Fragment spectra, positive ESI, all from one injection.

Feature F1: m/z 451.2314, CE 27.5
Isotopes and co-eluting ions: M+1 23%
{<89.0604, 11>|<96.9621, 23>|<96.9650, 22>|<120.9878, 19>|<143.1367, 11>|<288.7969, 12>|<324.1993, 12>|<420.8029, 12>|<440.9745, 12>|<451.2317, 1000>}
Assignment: Ion formula probably C22H36NaO8+. This ion alone may not settle the call. Retention time: 32.8 min.

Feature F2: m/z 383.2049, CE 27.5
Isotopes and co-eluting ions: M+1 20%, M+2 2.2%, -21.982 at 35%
{<57.0707, 19> C4H9+ from *CCCC|<69.0706, 13> C5H9+|<71.0864, 20> C5H11+|<83.0863, 11> C6H11+|<89.0605, 11> C4H9O2+|<95.0861, 16> C7H11+|<96.9626, 19>|<96.9656, 20>|<113.9668, 9>|<120.9875, 18>|<164.9210, 23>|<172.0900, 11>|<267.1211, 69> C12H20NaO5+|<281.1365, 74> C13H22NaO5+|<327.1422, 160> C14H24NaO7+ loss of C4H8|<327.8169, 11>|<383.2050, 1000> C18H32NaO7+ (precursor)}
Assignment: [M+Na]+ of C18H32O7, probably Tributyl citrate, CCCCOC(=O)CC(O)(CC(=O)OCCCC)C(=O)OCCCC. Class: Carboxylic acids and derivatives. Retention time: 32.8 min.
Possible structures for C18H32O7 [M+Na]+ (probability): Tributyl citrate, CCCCOC(=O)CC(O)(CC(=O)OCCCC)C(=O)OCCCC (0.85); tris(2-methylpropyl) 2-hydroxypropane-1,2,3-tricarboxylate, CC(C)COC(=O)CC(O)(CC(=O)OCC(C)C)C(=O)OCC(C)C (0.06); not listed (0.09)

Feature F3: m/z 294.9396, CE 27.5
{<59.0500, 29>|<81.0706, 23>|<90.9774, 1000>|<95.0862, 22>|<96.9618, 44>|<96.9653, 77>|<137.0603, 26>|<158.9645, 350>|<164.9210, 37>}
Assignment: Reads as inorganic or metal-containing ion. The spectrum may be mixed. Retention time: 32.8 min.

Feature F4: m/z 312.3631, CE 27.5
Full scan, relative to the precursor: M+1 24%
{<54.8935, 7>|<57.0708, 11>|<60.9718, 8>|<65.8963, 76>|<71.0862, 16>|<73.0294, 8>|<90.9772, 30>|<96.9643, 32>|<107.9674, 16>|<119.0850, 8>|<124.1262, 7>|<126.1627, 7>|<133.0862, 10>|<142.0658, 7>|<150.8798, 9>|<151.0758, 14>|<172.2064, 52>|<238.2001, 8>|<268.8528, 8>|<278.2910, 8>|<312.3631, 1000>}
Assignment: Ion formula probably C21H46N+. This scan alone may not settle the call. Retention time: 32.8 min.

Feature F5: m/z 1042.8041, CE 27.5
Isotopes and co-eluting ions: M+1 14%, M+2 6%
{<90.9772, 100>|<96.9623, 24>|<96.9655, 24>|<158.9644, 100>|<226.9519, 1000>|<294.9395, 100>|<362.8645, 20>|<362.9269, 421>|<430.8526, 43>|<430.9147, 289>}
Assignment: Likely salt cluster ion: C15H11O26F6Na14+. Retention time: 32.8 min.

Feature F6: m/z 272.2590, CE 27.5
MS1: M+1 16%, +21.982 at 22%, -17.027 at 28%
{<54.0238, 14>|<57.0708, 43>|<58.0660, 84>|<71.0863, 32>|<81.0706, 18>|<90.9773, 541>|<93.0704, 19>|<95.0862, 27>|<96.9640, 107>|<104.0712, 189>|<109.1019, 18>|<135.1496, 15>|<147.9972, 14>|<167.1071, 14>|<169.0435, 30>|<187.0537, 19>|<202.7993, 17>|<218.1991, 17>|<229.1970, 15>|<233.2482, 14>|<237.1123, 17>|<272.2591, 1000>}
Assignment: Ion formula probably C16H34NO2+. This spectrum alone may not be enough to confirm it. Retention time: 32.8 min.

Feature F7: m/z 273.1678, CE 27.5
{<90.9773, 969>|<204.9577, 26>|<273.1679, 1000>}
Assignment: Ion formula C12H26NaO5+; adduct and structure open. This ion alone may not settle the call. The spectrum may be mixed. Retention time: 32.8 min.

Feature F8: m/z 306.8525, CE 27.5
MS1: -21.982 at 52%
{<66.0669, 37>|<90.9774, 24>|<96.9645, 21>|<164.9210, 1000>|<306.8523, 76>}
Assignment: Reads as inorganic or metal-containing ion. Retention time: 32.8 min.

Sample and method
Species: Homo sapiens
Instrument: Thermo Q Exactive Orbitrap
Clinical group: healthy
Extract: acetonitrile phase (polar lipids)
Material: adipose tissue
This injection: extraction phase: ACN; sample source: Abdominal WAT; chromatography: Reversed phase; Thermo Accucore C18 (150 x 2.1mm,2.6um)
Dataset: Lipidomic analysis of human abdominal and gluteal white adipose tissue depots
